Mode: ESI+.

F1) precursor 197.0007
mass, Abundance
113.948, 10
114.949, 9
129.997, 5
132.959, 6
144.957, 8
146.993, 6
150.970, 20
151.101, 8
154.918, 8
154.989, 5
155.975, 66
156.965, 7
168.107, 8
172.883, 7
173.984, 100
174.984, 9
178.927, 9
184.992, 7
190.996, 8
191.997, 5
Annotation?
Reads as inorganic or metal-containing ion. Eluted at 2.7 min.

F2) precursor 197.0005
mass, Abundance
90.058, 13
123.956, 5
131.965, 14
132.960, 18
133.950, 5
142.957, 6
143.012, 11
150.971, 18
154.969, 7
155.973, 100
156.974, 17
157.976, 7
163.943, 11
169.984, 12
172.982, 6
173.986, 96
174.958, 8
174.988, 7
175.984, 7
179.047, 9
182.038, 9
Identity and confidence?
Reads as inorganic or metal-containing ion. Eluted at 3.3 min.

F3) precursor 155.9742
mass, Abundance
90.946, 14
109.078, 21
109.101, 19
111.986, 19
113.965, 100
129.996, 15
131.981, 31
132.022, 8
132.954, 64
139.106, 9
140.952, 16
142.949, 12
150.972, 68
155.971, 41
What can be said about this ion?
Reads as inorganic or metal-containing ion. Eluted at 3.3 min.

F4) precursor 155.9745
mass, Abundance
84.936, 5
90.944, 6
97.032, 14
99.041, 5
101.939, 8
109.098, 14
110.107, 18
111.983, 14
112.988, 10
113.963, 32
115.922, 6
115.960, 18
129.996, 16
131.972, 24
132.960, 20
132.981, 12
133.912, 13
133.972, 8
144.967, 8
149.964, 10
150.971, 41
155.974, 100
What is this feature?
Reads as inorganic or metal-containing ion. A better scan would help confirm this. Eluted at 3.8 min.

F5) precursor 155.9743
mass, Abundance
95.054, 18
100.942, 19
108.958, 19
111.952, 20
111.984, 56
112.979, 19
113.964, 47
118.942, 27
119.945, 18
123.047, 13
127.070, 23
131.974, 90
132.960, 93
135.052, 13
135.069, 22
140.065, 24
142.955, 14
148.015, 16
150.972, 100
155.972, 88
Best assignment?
Reads as inorganic or metal-containing ion. Eluted at 4.6 min.

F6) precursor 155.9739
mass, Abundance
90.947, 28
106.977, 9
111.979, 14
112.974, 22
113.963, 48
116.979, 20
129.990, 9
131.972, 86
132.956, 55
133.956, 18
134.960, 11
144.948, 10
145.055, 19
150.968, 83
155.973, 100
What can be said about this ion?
Reads as inorganic or metal-containing ion. Eluted at 5.0 min.

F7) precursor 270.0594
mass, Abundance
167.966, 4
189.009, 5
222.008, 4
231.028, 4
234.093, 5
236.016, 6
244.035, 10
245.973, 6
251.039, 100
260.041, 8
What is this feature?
Candidate ion formulas, none certain: C15H12NO2S+, score 0.09. Eluted at 5.2 min.

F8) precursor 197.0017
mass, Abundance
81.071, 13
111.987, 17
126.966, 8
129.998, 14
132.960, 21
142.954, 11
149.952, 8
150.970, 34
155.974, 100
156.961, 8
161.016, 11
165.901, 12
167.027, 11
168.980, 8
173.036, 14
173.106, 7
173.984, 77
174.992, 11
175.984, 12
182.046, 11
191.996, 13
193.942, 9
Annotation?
Reads as inorganic or metal-containing ion. Eluted at 6.0 min.

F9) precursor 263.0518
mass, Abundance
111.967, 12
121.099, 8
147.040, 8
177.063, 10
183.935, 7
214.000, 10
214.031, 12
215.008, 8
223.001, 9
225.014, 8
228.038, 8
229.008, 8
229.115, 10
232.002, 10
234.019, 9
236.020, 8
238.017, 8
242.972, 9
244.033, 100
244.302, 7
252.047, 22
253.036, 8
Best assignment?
Candidate ion formulas, none certain: C8H11N2O8+, score 0.28. Eluted at 6.0 min.

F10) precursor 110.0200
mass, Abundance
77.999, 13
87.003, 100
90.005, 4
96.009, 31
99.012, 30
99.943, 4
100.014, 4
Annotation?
Likely magnesium adduct ion: MgC2H7O2Na+. A better scan would help confirm this. Eluted at 6.6 min.

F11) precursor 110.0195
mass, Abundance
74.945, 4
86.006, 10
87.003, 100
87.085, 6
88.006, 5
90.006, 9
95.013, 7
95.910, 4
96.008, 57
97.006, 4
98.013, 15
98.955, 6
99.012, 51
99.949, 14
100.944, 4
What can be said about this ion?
Likely magnesium adduct ion: MgC2H7O2Na+. Eluted at 7.6 min.

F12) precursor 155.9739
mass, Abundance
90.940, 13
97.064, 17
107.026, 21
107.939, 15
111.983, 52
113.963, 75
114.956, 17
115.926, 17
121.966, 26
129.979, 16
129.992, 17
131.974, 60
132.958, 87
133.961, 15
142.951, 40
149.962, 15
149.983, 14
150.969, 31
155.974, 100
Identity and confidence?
Reads as inorganic or metal-containing ion. Eluted at 8.5 min.

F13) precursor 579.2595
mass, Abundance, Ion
207.087, 9, C9H11N4O2+
249.999, 7, 
303.786, 7, 
357.856, 8, 
401.075, 7, 
409.997, 8, 
433.240, 7, 
447.216, 7, C29H27N4O+
447.247, 18, 
448.216, 12, 
489.269, 11, 
500.322, 9, 
506.235, 14, C33H32NO4+
507.241, 9, C31H31N4O3+
514.212, 7, C33H28N3O3+
517.476, 8, 
535.271, 100, C33H35N4O3+
536.274, 26, 
537.277, 12, 
539.032, 7, 
570.514, 8, 
579.267, 8, 
Annotation?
Tentative composition C34H35N4O5+. Eluted at 8.9 min.

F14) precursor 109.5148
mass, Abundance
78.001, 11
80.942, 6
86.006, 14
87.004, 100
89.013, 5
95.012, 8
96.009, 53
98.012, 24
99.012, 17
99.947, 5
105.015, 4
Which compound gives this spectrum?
No confident match or formula. Eluted at 9.9 min.

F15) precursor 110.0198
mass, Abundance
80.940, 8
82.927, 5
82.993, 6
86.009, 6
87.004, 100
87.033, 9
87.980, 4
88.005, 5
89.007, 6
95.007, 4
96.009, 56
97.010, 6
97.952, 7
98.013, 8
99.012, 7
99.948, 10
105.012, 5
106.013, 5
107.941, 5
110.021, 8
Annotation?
Likely magnesium adduct ion: MgC2H7O2Na+. A better scan would help confirm this. Eluted at 10.0 min.

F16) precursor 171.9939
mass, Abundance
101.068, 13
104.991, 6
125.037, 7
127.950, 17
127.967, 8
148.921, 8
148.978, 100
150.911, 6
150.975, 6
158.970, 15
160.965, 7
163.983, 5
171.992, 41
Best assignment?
Reads as inorganic or metal-containing ion. Eluted at 13.5 min.

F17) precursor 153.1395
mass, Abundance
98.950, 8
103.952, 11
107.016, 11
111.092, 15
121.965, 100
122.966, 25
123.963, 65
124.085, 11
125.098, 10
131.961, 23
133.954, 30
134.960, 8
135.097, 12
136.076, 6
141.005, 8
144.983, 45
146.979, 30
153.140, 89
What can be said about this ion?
Precursor loses C3H6 to 111.092. Eluted at 13.7 min.

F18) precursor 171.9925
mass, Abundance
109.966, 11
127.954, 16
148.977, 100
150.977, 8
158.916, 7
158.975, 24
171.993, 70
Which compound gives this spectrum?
Reads as inorganic or metal-containing ion. Eluted at 14.0 min.

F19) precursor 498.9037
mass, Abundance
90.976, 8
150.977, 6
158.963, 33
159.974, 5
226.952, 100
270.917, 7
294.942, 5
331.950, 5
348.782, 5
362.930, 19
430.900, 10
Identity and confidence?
Reads as inorganic or metal-containing ion. Eluted at 14.6 min.

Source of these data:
Organism or sample type: Citrus sinensis
Mass spectrometer: maXis 4G
Study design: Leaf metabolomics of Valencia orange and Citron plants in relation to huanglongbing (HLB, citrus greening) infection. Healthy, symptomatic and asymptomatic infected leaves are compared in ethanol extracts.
Strain: Valencia orange
Material: leaf
Extract: ethanol
Project: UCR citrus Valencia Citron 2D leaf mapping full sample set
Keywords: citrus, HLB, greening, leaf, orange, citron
